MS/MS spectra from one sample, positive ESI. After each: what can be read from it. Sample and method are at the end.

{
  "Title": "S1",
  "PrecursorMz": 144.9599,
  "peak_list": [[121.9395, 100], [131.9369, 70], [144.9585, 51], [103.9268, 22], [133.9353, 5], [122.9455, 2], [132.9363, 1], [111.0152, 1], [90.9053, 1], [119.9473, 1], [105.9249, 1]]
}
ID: Reads as inorganic or metal-containing ion. Confidence 0.80. Eluted at 9.4 min.

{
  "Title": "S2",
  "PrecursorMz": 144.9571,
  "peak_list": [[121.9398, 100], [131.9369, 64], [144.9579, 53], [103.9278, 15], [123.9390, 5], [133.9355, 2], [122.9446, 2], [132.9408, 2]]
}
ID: Reads as inorganic or metal-containing ion. Confidence 0.80. Eluted at 9.4 min.

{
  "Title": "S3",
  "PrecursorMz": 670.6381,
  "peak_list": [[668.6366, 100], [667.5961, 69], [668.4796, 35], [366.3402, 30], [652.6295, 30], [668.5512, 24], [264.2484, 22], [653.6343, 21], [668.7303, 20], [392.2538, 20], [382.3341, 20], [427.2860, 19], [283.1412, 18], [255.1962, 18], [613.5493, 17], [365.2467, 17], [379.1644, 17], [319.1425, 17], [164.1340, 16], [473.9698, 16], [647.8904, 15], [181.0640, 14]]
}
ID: Ion formula probably C41H84NO5+. Some main peaks are unassigned, so the spectrum may be mixed. Eluted at 9.5 min.

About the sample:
MS platform: maXis
Run type: blank
Study: 20200205 FecalKit LCMS Evaluation
Tags: fecal, swabs
Repository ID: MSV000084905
